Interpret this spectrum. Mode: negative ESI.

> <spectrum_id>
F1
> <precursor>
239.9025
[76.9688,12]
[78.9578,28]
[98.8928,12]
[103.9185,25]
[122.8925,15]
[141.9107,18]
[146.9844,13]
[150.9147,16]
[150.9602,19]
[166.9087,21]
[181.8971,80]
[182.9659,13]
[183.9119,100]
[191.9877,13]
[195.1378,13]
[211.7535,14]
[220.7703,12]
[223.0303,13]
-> Likely inorganic or metal-containing ion. It comes off at 740 s. CE 30.

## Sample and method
Source given for the study: Reticulitermes speratus
MS platform: Q Exactive
Sample metadata: tissue: Worker midgut content; isolate: WMC_MT548; organism: Reticulitermes speratus
